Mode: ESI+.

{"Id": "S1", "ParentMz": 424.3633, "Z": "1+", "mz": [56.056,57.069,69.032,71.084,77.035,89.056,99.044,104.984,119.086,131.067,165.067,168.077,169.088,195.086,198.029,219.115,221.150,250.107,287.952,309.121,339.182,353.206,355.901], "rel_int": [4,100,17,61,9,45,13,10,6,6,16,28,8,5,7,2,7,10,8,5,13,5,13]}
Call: [M+NH4]+ of C22H46O6; a weak lead is Laureth-5, CCCCCCCCCCCCOCCOCCOCCOCCOCCO or something close to it. Class: Organooxygen compounds. A better scan would help confirm this. Confidence 0.53. RT 153 s.
Structure candidates for C22H46O6 [M+NH4]+, most likely first: Laureth-5, CCCCCCCCCCCCOCCOCCOCCOCCOCCO, p=53%; CCCCCCCCC(C)CCOCCOCCOCCOCCOCCO, p=4%; CCCCCCC(C)CCCCOCCOCCOCCOCCOCCO, p=4%; CCCCCC(C)CCCCCOCCOCCOCCOCCOCCO, p=4%; something else, p=35%
Assigned peaks: 57.069: C4H9+; 69.032: C4H5O+; 71.084: C5H11+; 99.044: C5H7O2+; 119.086: C9H11+; 195.086: C7H15O6+

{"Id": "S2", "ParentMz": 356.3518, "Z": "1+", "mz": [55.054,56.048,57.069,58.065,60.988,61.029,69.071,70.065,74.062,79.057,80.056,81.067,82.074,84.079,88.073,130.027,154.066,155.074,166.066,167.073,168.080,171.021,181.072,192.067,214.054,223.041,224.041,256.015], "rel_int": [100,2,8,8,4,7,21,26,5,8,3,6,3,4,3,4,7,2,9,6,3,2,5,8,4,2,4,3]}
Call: Likely n-oleyldiethanolamine, CCCCCCCCC=CCCCCCCCCN(CCO)CCO or a close isomer (C22H45NO2, [M+H]+). Confidence 0.70. RT 155 s.
Structure candidates for C22H45NO2 [M+H]+, most likely first: n-oleyldiethanolamine, CCCCCCCCC=CCCCCCCCCN(CCO)CCO, p=70%; something else, p=30%
Assigned peaks: 55.054: C4H7+; 57.069: C4H9+; 58.065: C3H8N+; 61.029: C2H5O2+; 69.071: C5H9+; 70.065: C4H8N+

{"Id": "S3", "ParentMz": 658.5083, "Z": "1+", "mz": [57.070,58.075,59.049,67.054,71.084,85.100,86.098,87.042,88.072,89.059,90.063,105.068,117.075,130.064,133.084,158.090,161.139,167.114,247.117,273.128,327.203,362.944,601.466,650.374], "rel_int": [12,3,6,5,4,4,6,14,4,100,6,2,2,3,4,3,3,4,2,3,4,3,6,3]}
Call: Ion formula probably C33H72NO11+. Confidence 0.58. RT 156 s.
Structure candidates for C33H68O11 [M+NH4]+, most likely first: C13-Alcohol-10-ethoxylate, CCCCCCCCCCCCCOCCOCCOCCOCCOCCOCCOCCOCCOCCOCCO, p=14%; something else, p=86%
Assigned peaks: 57.070: C4H9+; 59.049: C3H7O+; 67.054: C5H7+; 89.059: C4H9O2+

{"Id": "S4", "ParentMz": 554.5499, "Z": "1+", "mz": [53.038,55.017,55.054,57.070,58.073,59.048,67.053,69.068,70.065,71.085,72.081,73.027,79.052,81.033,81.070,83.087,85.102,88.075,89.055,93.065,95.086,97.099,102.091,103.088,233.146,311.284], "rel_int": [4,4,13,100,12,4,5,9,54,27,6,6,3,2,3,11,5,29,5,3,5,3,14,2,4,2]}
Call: Ion formula probably C35H72NO3+. Confidence 0.88. RT 156 s.
Assigned peaks: 55.017: C3H3O+; 55.054: C4H7+; 57.070: C4H9+; 59.048: C3H7O+; 67.053: C5H7+; 69.068: C5H9+; 71.085: C5H11+; 73.027: C3H5O2+; 85.102: C6H13+; 95.086: C7H11+

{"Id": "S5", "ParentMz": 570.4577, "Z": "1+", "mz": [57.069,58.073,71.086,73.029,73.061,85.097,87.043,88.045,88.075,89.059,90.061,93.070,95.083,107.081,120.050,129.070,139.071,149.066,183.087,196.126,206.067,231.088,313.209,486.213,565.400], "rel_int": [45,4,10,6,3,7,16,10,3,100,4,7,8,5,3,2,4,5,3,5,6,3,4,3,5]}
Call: C29H64NO9+; most likely C29H60O9 as [M+NH4]+. No structure assigned. Class: Organooxygen compounds. A better scan would help confirm this. Confidence 0.89. RT 157 s.
Assigned peaks: 57.069: C4H9+; 71.086: C5H11+; 73.029: C3H5O2+; 87.043: C4H7O2+; 89.059: C4H9O2+; 93.070: C7H9+; 206.067: C7H12NO6+

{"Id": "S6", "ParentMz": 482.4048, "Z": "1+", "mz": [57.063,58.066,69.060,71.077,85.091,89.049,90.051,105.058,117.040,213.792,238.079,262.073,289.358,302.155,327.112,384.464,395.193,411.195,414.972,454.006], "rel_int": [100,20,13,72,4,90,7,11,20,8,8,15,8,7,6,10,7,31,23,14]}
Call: Ion formula probably C25H56NO7+. A better scan would help confirm this. Some main peaks are unassigned, so the spectrum may be mixed. RT 158 s.

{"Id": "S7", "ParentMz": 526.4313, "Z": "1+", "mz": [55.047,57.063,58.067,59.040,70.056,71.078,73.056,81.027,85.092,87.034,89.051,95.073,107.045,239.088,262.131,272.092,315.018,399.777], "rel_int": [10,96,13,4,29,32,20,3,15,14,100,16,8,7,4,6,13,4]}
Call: Ion formula probably C27H60NO8+. A better scan would help confirm this. Some main peaks are unassigned, so the spectrum may be mixed. RT 158 s.

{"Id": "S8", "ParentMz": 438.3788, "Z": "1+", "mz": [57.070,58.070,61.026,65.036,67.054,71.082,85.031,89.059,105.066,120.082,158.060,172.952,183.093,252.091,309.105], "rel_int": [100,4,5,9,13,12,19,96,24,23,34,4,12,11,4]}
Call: C23H52NO6+; most likely C23H48O6 as [M+NH4]+. No structure assigned. Class: Organooxygen compounds. A better scan would help confirm this. Confidence 0.79. RT 160 s.
Structure candidates for C23H48O6 [M+NH4]+, most likely first: 2-[2-[2-[2-(2-tridecoxyethoxy)ethoxy]ethoxy]ethoxy]ethanol, CCCCCCCCCCCCCOCCOCCOCCOCCOCCO, p=21%; something else, p=79%
Assigned peaks: 57.070: C4H9+; 67.054: C5H7+

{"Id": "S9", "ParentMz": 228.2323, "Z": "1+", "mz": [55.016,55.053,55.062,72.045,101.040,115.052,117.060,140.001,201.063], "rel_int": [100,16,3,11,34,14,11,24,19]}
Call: C14H30NO+; most likely C14H29NO as [M+H]+. No structure assigned. A better scan would help confirm this. Confidence 0.74. RT 160 s.
Assigned peaks: 55.016: C3H3O+; 55.053: C4H7+; 72.045: C3H6NO+

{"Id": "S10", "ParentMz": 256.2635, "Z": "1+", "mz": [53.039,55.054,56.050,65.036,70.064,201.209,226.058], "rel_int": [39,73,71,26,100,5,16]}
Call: Ion formula probably C16H34NO+. Confidence 0.51. RT 161 s.
Assigned peaks: 53.039: C4H5+; 55.054: C4H7+; 56.050: C3H6N+; 70.064: C4H8N+

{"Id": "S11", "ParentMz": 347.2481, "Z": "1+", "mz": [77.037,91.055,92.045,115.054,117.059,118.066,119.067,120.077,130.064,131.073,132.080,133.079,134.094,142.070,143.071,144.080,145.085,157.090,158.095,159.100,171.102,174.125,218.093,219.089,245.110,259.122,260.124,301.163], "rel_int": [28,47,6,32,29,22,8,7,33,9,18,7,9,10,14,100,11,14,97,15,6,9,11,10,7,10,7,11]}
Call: Ion formula probably C24H31N2+. Confidence 0.57. RT 162 s.
Structure candidates for C24H30N2 [M+H]+, most likely first: CC1=CC(C)(C)Nc2ccc(C3(C)CC(C)(C)Nc4ccccc43)cc21, p=16%; something else, p=84%
Assigned peaks: 77.037: C6H5+; 91.055: C7H7+; 115.054: C9H7+; 118.066: C8H8N+; 130.064: C9H8N+; 132.080: C9H10N+; 144.080: C10H10N+; 158.095: C11H12N+

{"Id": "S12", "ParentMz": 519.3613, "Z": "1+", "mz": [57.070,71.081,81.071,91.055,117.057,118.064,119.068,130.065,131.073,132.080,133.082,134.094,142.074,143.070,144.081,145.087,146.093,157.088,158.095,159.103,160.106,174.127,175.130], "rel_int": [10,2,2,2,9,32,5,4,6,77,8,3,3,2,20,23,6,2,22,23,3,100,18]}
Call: By mass alone: 144.081 C10H10N+, 57.070 C4H9+. No formula scored well. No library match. RT 162 s.

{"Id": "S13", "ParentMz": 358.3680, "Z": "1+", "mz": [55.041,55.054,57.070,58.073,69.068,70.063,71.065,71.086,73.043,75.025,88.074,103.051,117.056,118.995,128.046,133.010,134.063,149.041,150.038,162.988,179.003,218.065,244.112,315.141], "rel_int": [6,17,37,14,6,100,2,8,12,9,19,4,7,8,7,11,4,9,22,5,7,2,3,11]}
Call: C22H48NO2+; most likely C22H47NO2 as [M+H]+. No structure assigned. Class: Fatty Acyls. Confidence 0.80. RT 166 s.
Structure candidates, most likely first: Stearyldiethanolamine, CCCCCCCCCCCCCCCCCCN(CCO)CCO as [M+H]+, p=12%; Butyl stearate, CCCCCCCCCCCCCCCCCC(=O)OCCCC as [M+NH4]+, p=4%; something else, p=84%
Assigned peaks: 55.054: C4H7+; 57.070: C4H9+; 69.068: C5H9+; 70.063: C4H8N+; 71.086: C5H11+

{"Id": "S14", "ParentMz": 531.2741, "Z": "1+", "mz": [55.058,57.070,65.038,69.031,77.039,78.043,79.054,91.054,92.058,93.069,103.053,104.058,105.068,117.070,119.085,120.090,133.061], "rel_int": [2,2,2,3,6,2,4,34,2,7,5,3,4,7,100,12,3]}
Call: By mass alone: 117.070 C9H9+, 91.054 C7H7+, 77.039 C6H5+. Possible markers: 91.054 (benzyl or tropylium). Tentative formulas, best first: C24H44NaO11+ (92% of fragment height). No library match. RT 167 s.

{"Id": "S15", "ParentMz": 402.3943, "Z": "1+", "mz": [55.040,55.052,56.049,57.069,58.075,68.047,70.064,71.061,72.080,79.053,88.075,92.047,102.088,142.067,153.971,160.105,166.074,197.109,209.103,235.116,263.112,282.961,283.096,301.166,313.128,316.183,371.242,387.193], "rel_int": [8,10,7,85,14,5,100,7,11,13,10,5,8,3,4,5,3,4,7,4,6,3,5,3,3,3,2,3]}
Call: Tentative formulas, best first: C24H52NO3+ (59% of fragment height). If C24H52NO3+: fragment formulas: 88.075 C4H10NO+, 79.053 C6H7+, 72.080 C4H10N+, 70.064 C4H8N+, 57.069 C4H9+, 56.049 C3H6N+. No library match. RT 167 s.

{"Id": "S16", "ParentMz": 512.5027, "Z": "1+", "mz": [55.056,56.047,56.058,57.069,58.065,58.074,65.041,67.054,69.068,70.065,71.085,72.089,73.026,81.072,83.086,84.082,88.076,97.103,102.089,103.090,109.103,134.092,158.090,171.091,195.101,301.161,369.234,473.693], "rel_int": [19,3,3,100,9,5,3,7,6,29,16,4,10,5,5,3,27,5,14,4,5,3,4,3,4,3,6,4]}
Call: By mass alone: 88.076 C4H10NO+, 83.086 C6H11+, 71.085 C5H11+, 70.065 C4H8N+, 67.054 C5H7+, 58.065 C3H8N+, 57.069 C4H9+. Possible markers: 70.065 (proline immonium). Tentative formulas, best first: C32H66NO3+ (53% of fragment height). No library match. RT 171 s.

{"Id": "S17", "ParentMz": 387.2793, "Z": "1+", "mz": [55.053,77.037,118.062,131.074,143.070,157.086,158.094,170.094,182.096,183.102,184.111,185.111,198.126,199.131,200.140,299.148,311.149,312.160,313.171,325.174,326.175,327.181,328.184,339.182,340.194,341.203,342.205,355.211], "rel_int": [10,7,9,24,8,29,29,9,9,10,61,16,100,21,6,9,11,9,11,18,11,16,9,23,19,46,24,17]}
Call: Ion formula probably C27H35N2+. Some main peaks are unassigned, so the spectrum may be mixed. RT 173 s.

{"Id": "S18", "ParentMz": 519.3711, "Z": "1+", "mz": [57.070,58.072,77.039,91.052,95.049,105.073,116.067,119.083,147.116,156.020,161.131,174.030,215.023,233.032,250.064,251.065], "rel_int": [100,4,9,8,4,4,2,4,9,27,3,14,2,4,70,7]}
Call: By mass alone: 77.039 C6H5+, 57.070 C4H9+. No formula scored well. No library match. RT 174 s.

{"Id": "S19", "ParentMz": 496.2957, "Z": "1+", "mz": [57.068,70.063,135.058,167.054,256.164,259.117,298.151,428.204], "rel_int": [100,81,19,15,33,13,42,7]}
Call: Ion formula probably C28H44NNaO3P+. This ion alone may not settle the call. Confidence 0.77. RT 174 s.
Assigned peaks: 57.068: C4H9+; 298.151: C13H26NNaO3P+

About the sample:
Species: Antarctic bacteria
Mass spectrometer: Agilent QTOF
Preparation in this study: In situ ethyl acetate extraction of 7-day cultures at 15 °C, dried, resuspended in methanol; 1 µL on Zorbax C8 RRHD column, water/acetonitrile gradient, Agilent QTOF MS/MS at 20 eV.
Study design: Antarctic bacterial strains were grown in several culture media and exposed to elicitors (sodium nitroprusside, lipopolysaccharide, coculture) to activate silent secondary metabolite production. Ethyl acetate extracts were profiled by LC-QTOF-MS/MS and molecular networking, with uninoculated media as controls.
Sample: treatment: sodium nitroprusside (SNP); medium: IMA
Project: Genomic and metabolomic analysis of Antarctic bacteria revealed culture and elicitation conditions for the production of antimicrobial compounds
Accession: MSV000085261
